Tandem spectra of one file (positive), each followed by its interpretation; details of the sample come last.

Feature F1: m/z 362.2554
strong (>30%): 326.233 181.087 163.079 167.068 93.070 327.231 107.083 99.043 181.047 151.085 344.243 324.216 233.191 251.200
Ion formula probably C18H36NO6+. A better scan would help confirm this. Retention 3.4 min.

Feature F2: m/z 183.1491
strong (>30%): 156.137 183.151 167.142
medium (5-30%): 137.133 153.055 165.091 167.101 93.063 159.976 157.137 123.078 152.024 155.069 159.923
Composition C10H19N2O+; not identified further. A better scan would help confirm this. Retention 3.3 min.

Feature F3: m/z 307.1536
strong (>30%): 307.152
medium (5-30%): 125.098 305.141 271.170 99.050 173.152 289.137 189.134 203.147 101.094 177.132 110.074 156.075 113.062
Ion formula probably C17H23O5+. A better scan would help confirm this. Retention 3.2 min.

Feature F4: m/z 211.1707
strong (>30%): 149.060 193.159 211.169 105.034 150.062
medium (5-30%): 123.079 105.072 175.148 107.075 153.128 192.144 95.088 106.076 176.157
Ion formula probably C13H23O2+. A better scan would help confirm this. Retention 3.4 min.

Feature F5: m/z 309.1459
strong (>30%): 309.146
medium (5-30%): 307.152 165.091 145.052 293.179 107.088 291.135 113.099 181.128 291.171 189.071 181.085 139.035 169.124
Ion formula probably C15H21N2O5+. A better scan would help confirm this. Retention 3.0 min.

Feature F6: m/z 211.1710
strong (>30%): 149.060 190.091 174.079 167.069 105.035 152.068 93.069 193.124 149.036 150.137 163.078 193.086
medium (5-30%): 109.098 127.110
Ion formula probably C13H23O2+. A better scan would help confirm this. Some main peaks are unassigned, so the spectrum may be mixed. Retention 3.2 min.

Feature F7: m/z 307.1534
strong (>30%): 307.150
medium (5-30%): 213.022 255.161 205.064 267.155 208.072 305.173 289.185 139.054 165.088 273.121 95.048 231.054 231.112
Ion formula probably C17H23O5+. A better scan would help confirm this. Retention 3.1 min.

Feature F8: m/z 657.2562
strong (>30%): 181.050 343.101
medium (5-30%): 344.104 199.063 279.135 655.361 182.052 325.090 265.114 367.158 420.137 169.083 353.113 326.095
Ion C34H41O13+, likely [M+H]+ of C34H40O13; structure open. A better scan would help confirm this. Retention 3.3 min.
Peak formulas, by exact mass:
  343.101 C15H19O9+
  279.135 C19H19O2+
  181.050 C9H9O4+

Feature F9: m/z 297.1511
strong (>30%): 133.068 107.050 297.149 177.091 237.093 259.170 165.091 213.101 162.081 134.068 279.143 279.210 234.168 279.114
Ion formula probably C19H21O3+. A better scan would help confirm this. Some main peaks are unassigned, so the spectrum may be mixed. Retention 3.2 min.

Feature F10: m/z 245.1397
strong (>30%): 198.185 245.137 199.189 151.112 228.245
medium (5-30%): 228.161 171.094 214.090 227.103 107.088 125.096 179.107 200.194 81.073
Ion formula probably C12H21O5+. A better scan would help confirm this. Some main peaks are unassigned, so the spectrum may be mixed. Retention 3.0 min.

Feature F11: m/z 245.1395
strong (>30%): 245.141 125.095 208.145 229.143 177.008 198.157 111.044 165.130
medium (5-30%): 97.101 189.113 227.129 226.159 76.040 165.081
Ion formula probably C12H21O5+. A better scan would help confirm this. Some main peaks are unassigned, so the spectrum may be mixed. Retention 2.9 min.

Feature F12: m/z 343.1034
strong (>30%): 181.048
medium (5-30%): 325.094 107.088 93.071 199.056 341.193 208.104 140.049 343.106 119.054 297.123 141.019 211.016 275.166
Ion formula probably C15H19O9+. A better scan would help confirm this. Some main peaks are unassigned, so the spectrum may be mixed. Retention 3.0 min.

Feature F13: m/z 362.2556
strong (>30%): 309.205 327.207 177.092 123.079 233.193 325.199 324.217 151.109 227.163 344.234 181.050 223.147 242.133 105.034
Composition C18H36NO6+; not identified further. A better scan would help confirm this. Some main peaks are unassigned, so the spectrum may be mixed. Retention 3.3 min.

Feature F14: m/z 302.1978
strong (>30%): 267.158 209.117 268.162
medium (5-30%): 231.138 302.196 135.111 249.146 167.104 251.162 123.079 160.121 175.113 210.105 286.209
Ion formula probably C15H28NO5+. Retention 3.1 min.
Peak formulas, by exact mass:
  302.196 C15H28NO5+ (precursor)
  267.158 C15H23O4+ (loss of H2O + NH3)
  249.146 C15H21O3+ (loss of 2 H2O + NH3)
  231.138 C15H19O2+ (loss of H9NO3)
  209.117 C12H17O3+ (loss of C3H11NO2)
  175.113 C12H15O+ (loss of C3H13NO4)
  123.079 C8H11O+ (loss of C7H17NO4)

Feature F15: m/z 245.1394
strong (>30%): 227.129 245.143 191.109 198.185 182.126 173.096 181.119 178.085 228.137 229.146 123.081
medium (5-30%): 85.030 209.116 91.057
Precursor loses H2O to 227.129, 3 H2O to 191.109. Small ions: 85.030 C4H5O2+. Retention 3.2 min.

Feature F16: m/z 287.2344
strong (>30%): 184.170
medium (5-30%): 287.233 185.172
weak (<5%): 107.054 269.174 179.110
Likely carboxymethyl-dimethyl-[3-(octanoylamino)propyl]azanium, CCCCCCCC(=O)NCCC[N+](C)(C)CC(=O)[O-] (C15H30N2O3, [M+H]+). A better scan would help confirm this. Retention 3.2 min.
Candidates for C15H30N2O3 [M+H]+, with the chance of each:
  carboxymethyl-dimethyl-[3-(octanoylamino)propyl]azanium, CCCCCCCC(=O)NCCC[N+](C)(C)CC(=O)[O-], p=0.71
  something else, p=0.29
Peak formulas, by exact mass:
  287.233 C15H31N2O3+ (precursor)
  184.170 C11H22NO+ (piece *CCCNC(=O)CCCCCCC)

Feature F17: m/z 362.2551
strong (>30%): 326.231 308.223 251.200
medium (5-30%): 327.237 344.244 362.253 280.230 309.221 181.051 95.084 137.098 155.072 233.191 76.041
Ion formula probably C18H36NO6+. Retention 3.3 min.
Peak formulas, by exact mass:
  362.253 C18H36NO6+ (precursor)
  344.244 C18H34NO5+ (loss of H2O)
  326.231 C18H32NO4+ (loss of 2 H2O)
  308.223 C18H30NO3+ (loss of 3 H2O)
  280.230 C17H30NO2+ (loss of CH6O4)
  251.200 C16H27O2+ (loss of C2H9NO4)
  233.191 C16H25O+ (loss of C2H11NO5)
  181.051 C9H9O4+ (loss of C9H27NO2)
  155.072 C8H11O3+
  95.084 C7H11+

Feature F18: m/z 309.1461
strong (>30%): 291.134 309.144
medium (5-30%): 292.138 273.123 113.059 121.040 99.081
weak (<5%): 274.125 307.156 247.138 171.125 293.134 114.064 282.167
Ion C15H21N2O5+, likely [M+H]+ of C15H20N2O5; structure open. Retention 3.2 min.
Peak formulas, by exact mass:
  309.144 C15H21N2O5+ (precursor)
  291.134 C15H19N2O4+ (loss of H2O)
  273.123 C15H17N2O3+ (loss of 2 H2O)
  121.040 C6H5N2O+ (loss of C9H16O4)
  113.059 C6H9O2+ (loss of C9H12N2O3)
  99.081 C6H11O+

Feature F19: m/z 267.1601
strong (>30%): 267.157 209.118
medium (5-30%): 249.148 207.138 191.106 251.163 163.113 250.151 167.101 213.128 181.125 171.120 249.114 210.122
Ion formula probably C15H23O4+. Retention 3.1 min.

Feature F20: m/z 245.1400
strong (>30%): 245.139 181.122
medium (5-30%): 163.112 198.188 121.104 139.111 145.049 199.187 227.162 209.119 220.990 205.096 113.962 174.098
Ion formula probably C12H21O5+. A better scan would help confirm this. Retention 3.2 min.

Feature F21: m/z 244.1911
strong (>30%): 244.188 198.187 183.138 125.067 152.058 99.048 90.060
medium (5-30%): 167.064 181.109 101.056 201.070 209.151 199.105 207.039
Composition C13H26NO3+; not identified further. Some main peaks are unassigned, so the spectrum may be mixed. Retention 3.2 min.

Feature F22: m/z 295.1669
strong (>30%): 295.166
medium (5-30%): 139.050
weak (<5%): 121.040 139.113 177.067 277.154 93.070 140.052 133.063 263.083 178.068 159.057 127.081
Ion C15H23N2O4+, likely [M+H]+ of C15H22N2O4; structure open. Retention 3.1 min.
Peak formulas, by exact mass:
  295.166 C15H23N2O4+ (precursor)
  277.154 C15H21N2O3+ (loss of H2O)
  177.067 C9H9N2O2+ (loss of C6H14O2)
  159.057 C9H7N2O+ (loss of C6H16O3)
  139.113 C9H15O+ (loss of C6H8N2O3)
  139.050 C6H7N2O2+ (loss of C9H16O2)
  133.063 C9H9O+ (loss of C6H14N2O3)
  121.040 C6H5N2O+ (loss of C9H18O3)
  93.070 C7H9+

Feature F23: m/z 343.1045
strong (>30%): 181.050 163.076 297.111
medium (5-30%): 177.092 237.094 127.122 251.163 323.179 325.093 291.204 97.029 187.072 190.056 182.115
Ion formula probably C15H19O9+. A better scan would help confirm this. Some main peaks are unassigned, so the spectrum may be mixed. Retention 2.9 min.

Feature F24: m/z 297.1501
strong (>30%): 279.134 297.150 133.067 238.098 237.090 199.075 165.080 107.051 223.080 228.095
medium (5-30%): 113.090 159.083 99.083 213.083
Ion formula probably C19H21O3+. A better scan would help confirm this. Some main peaks are unassigned, so the spectrum may be mixed. Retention 3.2 min.

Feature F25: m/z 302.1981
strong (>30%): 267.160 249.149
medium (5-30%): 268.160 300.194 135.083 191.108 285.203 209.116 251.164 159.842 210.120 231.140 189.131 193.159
Composition C15H28NO5+; not identified further. A better scan would help confirm this. Retention 3.2 min.
Peak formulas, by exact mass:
  267.160 C15H23O4+ (loss of H2O + NH3)
  249.149 C15H21O3+ (loss of 2 H2O + NH3)
  231.140 C15H19O2+ (loss of H9NO3)
  209.116 C12H17O3+ (loss of C3H11NO2)
  193.159 C13H21O+ (loss of C2H7NO4)
  191.108 C12H15O2+ (loss of C3H13NO3)

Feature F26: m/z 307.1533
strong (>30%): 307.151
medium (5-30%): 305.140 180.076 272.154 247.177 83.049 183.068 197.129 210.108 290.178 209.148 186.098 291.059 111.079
Ion formula probably C17H23O5+. A better scan would help confirm this. Retention 3.1 min.

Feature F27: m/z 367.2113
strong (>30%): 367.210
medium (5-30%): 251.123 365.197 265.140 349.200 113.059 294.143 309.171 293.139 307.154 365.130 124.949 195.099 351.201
Ion formula probably C18H32NaO6+. Another ion of the same compound would help confirm this. Retention 3.3 min.

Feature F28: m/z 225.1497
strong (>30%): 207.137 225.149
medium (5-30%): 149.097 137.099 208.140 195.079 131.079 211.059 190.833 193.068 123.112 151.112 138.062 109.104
Ion formula probably C13H21O3+. Retention 3.2 min.

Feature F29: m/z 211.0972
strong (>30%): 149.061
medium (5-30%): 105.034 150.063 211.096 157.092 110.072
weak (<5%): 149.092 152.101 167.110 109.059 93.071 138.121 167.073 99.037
[M+H]+ of C11H14O4; best candidate, uncertain: 2-(2-Hydroxyethoxy)ethyl benzoate, O=C(OCCOCCO)c1ccccc1. Likely class: Benzene and substituted derivatives. A better scan would help confirm this. Retention 3.3 min.
Candidates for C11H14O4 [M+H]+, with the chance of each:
  2-(2-Hydroxyethoxy)ethyl benzoate, O=C(OCCOCCO)c1ccccc1, p=0.70
  something else, p=0.30
Peak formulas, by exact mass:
  211.096 C11H15O4+ (precursor)
  149.061 C9H9O2+ (loss of C2H6O2)
  105.034 C7H5O+ (loss of C4H10O3)

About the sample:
Organism or sample type: Homo sapiens
Acquired on: maXis
Sample: method: reverse phase C18, positive ESI, Maxis Impact II; clinical group: healthy; time: Week 11; material: skin swab, upper back
Project: Lululemon clothes study
Repository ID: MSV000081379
